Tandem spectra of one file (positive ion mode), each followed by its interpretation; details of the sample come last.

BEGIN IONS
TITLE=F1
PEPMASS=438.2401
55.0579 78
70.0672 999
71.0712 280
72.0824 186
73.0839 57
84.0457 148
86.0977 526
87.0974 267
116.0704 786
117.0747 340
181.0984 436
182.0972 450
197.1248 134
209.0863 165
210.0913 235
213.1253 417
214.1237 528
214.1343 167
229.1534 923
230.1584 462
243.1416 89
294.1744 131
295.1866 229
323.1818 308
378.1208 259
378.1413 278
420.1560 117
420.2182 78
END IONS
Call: Likely formula C21H32N4O6 ([M+H]+, ion C21H33N4O6+). Class: Polypeptides. What was isolated is the M+1 isotope of that ion. (p = 0.88). Eluted at 10.7 min.

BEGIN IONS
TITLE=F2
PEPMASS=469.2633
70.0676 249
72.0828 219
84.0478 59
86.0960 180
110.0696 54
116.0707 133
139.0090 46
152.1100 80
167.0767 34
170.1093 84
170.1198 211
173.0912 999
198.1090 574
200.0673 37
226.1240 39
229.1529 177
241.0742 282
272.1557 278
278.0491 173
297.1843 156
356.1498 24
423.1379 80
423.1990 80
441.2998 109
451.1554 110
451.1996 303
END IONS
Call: Low-mass fragments fit 116.0707 C5H10NO2+, 86.0960 C5H12N+. Possible markers: 86.0960 (leucine or isoleucine immonium). No confident formula. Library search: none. Eluted at 10.7 min.

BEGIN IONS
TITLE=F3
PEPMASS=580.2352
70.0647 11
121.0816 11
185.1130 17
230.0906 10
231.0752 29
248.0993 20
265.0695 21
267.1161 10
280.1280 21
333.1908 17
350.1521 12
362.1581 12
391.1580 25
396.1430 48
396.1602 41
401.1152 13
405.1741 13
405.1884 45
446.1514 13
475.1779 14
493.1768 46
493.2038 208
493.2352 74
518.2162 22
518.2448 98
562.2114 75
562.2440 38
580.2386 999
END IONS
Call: Best ion formula, uncertain: C24H39KN5O9+. Another ion of the same compound would help confirm this. (p = 0.76). Eluted at 10.7 min.

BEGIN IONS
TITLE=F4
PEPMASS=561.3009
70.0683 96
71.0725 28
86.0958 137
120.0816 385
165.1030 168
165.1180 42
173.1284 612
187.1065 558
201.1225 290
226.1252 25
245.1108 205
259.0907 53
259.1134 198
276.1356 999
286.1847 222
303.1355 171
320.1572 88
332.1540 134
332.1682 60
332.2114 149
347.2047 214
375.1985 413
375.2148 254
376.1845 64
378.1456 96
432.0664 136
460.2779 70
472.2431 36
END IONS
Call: Low-mass fragments fit 120.0816 C8H10N+, 86.0958 C5H12N+. Possible markers: 120.0816 (phenylalanine immonium). No confident formula. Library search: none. Eluted at 10.7 min.

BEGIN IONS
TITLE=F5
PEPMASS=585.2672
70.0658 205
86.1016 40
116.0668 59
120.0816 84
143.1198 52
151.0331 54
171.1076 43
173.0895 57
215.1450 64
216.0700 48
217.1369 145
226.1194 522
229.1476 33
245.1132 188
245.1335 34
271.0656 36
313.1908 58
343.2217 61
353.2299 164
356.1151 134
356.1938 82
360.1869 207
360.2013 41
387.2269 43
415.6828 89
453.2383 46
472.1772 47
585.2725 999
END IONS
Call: Low-mass fragments fit 120.0816 C8H10N+, 70.0658 C4H8N+. Possible markers: 120.0816 (phenylalanine immonium), 70.0658 (proline immonium). No confident formula. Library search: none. Eluted at 10.7 min.

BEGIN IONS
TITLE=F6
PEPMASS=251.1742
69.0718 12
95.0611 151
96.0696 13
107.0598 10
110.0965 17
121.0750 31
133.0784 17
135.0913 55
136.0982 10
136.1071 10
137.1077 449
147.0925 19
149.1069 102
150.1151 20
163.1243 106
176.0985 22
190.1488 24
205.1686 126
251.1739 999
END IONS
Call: Mass differences fit CH2O2 to 205.1686. Likely formula C14H22N2O2 ([M+H]+, ion C14H23N2O2+). (p = 0.87). Eluted at 10.8 min.

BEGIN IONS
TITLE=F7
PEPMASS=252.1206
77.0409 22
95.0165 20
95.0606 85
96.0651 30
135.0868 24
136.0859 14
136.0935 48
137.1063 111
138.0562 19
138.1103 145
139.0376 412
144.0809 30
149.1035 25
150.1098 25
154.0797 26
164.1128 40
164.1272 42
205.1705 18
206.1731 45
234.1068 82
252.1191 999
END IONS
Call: The ion is C11H19NNaO4+. Another ion of the same compound would help confirm this. Eluted at 10.8 min.

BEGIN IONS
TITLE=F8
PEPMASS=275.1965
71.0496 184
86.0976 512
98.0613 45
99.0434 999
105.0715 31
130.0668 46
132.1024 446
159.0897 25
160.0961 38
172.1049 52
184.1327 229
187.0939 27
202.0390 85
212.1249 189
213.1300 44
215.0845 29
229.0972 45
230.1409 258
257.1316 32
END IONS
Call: Mass differences fit C2H7N to 230.1409, C3H9NO2 to 184.1327. Best ion formula, uncertain: C13H27N2O4+. (p = 0.86). Eluted at 10.8 min.

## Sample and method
Source given for the study: vinegar
Mass spectrometer: Agilent 5977B,  TripleTOF5600
Sample metadata: material: commercial vinegar
Title: Comprehensive Metabolomic Comparison of Five Cereal Vinegars Using Non-Targeted and Chemical Isotope Labeling LC-MS Analysis
